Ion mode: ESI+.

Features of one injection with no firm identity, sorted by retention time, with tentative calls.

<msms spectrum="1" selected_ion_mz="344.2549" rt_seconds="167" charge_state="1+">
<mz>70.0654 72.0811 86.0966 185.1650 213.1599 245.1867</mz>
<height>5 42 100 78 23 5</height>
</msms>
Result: [M+H]+ of C17H33N3O4; a weak lead is Val-Leu-Ile, CCC(C)C(NC(=O)C(CC(C)C)NC(=O)C(N)C(C)C)C(=O)O or something close to it. Likely class: Polypeptides.
Candidates for C17H33N3O4 [M+H]+, with the chance of each: 0.06 Val-Ile-Ile, CCC(C)C(NC(=O)C(NC(=O)C(N)C(C)C)C(C)CC)C(=O)O | 0.04 Val-Ile-Leu, CCC(C)C(NC(=O)C(N)C(C)C)C(=O)NC(CC(C)C)C(=O)O | 0.03 Val-Leu-Ile, CCC(C)C(NC(=O)C(CC(C)C)NC(=O)C(N)C(C)C)C(=O)O | 0.87 something else

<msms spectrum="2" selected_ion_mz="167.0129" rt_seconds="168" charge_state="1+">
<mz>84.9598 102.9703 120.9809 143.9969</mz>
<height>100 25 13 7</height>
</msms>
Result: Likely inorganic or metal-containing ion.

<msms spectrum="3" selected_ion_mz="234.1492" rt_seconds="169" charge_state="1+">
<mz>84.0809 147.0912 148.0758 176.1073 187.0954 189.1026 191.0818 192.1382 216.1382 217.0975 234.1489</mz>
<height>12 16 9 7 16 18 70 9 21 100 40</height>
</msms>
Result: The ion is C14H20NO2+. This scan alone may not settle the call. Much of the strong signal is not assigned to this ion.

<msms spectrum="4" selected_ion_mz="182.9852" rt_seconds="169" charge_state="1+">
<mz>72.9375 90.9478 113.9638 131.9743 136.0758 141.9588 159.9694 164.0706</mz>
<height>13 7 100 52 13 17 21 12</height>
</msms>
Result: Likely inorganic or metal-containing ion.

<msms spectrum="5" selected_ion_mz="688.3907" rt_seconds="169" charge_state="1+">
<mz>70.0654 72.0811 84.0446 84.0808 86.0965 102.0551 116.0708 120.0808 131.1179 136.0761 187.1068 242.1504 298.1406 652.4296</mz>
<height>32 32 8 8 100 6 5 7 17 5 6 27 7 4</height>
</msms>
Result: Best ion formula, uncertain: C30H54N7O11+. This scan alone may not settle the call.

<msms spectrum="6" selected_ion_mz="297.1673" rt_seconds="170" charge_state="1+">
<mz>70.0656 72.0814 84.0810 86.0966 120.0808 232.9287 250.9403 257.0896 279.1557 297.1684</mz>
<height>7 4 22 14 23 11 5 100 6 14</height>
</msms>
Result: Likely inorganic or metal-containing ion. This scan alone may not settle the call.

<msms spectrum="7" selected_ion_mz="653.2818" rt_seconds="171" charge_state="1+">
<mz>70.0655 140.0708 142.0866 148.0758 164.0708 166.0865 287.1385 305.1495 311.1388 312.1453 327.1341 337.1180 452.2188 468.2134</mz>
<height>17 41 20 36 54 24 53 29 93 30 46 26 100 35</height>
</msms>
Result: Best ion formula, uncertain: C33H41N4O10+.

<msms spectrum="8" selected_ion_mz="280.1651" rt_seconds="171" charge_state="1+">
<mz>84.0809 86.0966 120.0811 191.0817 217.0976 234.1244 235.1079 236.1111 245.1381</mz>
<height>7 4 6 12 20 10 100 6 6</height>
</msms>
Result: Best ion formula, uncertain: C14H22N3O3+.
